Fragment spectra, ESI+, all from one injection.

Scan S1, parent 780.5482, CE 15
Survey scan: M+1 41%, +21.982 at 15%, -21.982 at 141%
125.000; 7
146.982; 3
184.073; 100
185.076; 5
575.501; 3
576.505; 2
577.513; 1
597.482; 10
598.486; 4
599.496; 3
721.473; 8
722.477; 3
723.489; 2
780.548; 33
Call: Ion formula probably C42H80NNaO8P+. Likely class: Glycerophospholipids. Eluted at 14.5 min.

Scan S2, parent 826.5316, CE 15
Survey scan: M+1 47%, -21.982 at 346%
125.000; 6
146.982; 8 = C2H5NaO4P+
184.073; 89
513.237; 3
621.482; 9
622.491; 4
643.466; 100
644.469; 51
645.472; 12
646.469; 2
767.459; 53 = C43H69NaO8P+ loss of C3H9N
768.461; 32 = C42H68NNaO8P+ loss of C4H10
769.466; 9
826.531; 93 = precursor
Call: Probably PC 38:7, C46H78NO8P, as [M+Na]+. This ion alone may not settle the call. Eluted at 14.7 min.

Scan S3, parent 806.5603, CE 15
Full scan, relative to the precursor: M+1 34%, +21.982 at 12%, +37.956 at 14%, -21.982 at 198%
125.000; 8 = C2H6O4P+
146.980; 1
146.984; 1
184.073; 100 = C5H15NO4P+
185.077; 11
186.077; 3
601.517; 2
602.515; 2
623.498; 11
624.502; 5
625.508; 3
747.491; 7
748.489; 4
806.560; 28
Call: Likely formula C46H80NO8P ([M+H]+, ion C46H81NO8P+). Likely class: Glycerophospholipids. Eluted at 14.9 min.

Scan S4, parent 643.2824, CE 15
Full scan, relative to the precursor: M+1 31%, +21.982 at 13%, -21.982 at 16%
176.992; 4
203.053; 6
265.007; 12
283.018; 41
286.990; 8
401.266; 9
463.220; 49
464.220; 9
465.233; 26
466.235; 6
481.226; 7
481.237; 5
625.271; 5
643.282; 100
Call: The ion is C29H49NaO12P+. Eluted at 15.0 min.

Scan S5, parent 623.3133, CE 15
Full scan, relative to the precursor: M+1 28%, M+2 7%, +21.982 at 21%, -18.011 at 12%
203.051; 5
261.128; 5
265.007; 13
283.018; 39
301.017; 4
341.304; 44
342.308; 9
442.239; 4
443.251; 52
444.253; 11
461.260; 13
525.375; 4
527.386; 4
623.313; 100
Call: Neutral losses: C6H12O6 to 443.251. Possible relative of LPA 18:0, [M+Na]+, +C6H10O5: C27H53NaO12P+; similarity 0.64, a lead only. Eluted at 15.8 min.

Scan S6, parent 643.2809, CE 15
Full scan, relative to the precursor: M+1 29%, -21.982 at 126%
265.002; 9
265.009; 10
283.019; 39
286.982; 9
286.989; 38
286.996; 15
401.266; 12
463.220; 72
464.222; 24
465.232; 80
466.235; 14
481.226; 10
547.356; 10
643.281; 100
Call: Neutral losses: C6H12O6 to 463.220. Candidate ion formulas, none certain: C31H44N2NaO11+ 0.27. Eluted at 15.8 min.

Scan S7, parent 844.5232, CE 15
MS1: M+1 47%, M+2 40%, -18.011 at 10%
184.076; 35 = C12H10NO+
292.023; 11
661.469; 29
661.482; 36
661.499; 15
662.477; 23
778.537; 45
782.161; 12
785.443; 31
785.464; 18
786.459; 40 = C43H72KO8P+•
787.462; 15
834.027; 20
844.530; 100 = precursor
Call: Tentatively the lipid PC 38:6 (C46H80NO8P, [M+K]+). This ion alone may not settle the call. Eluted at 15.8 min.

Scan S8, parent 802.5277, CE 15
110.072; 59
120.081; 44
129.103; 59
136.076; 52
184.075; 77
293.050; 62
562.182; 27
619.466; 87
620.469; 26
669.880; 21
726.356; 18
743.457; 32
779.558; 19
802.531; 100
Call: Neutral losses: C3H9N to 743.457. Fragments with one fitting formula: 120.081 C8H10N+. Possible markers: 120.081 (phenylalanine immonium). The spectrum may be mixed. Eluted at 15.9 min.

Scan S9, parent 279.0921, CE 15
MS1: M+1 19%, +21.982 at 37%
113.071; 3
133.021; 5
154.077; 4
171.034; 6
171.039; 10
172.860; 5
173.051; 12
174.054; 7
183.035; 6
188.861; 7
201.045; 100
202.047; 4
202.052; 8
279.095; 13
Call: [M+H]+ of C18H15OP, probably Triphenylphosphine oxide, O=P(c1ccccc1)(c1ccccc1)c1ccccc1. Eluted at 16.5 min.

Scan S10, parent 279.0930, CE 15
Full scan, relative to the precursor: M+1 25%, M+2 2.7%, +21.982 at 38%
120.114; 3
147.039; 2
154.080; 5
168.866; 4
170.028; 4
173.052; 17
195.870; 3
198.900; 2
201.047; 100 = C12H10OP+ loss of C6H6
202.047; 6
202.053; 6
219.056; 5
224.113; 3
279.096; 25 = precursor
Call: [M+H]+ of C18H15OP; best candidate, uncertain: Triphenylphosphine oxide, O=P(c1ccccc1)(c1ccccc1)c1ccccc1. Likely class: Benzene and substituted derivatives. A better scan would help confirm this. Eluted at 16.7 min.
Candidates for C18H15OP [M+H]+, with the chance of each: Triphenylphosphine oxide, O=P(c1ccccc1)(c1ccccc1)c1ccccc1: 0.58; something else: 0.42

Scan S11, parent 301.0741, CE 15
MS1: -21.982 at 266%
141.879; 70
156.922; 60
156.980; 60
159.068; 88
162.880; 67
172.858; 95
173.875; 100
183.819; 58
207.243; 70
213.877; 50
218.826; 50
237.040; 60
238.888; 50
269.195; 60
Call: The ion is C18H15NaOP+. This ion alone may not settle the call. Some main peaks are unassigned, so the spectrum may be mixed. Eluted at 16.7 min.

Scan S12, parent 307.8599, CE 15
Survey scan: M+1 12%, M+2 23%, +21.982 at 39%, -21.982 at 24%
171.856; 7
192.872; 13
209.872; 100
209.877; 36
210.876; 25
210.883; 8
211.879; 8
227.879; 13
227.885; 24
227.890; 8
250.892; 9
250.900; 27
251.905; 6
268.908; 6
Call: Likely inorganic or metal-containing ion. A better scan would help confirm this. Eluted at 16.8 min.

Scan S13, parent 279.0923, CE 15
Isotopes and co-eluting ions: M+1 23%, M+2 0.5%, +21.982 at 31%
128.061; 4
129.070; 10
147.034; 4
171.041; 5
172.038; 6
172.865; 4
173.052; 26
183.035; 6
184.038; 4
201.047; 100 = C12H10OP+ loss of C6H6
202.047; 10
202.052; 6
203.052; 4
279.089; 11
Call: Likely formula C18H15OP ([M+H]+, ion C18H16OP+). Likely class: Benzene and substituted derivatives. A better scan would help confirm this. Eluted at 17.0 min.
Candidates for C18H15OP [M+H]+, with the chance of each: Triphenylphosphine oxide, O=P(c1ccccc1)(c1ccccc1)c1ccccc1: 0.10; something else: 0.90

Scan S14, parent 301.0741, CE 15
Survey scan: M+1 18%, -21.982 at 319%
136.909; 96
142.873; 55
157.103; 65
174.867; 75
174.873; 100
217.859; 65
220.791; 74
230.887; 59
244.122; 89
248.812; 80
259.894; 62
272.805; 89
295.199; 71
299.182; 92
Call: The ion is C18H15NaOP+. This ion alone may not settle the call. Some main peaks are unassigned, so the spectrum may be mixed. Eluted at 17.0 min.

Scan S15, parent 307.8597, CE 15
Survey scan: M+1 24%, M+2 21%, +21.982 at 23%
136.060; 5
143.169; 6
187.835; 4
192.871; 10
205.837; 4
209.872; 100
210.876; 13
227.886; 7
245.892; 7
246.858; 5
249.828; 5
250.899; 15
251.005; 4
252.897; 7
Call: Likely inorganic or metal-containing ion. Eluted at 17.1 min.

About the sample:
Acquired on: Waters SYNAPT G2-S
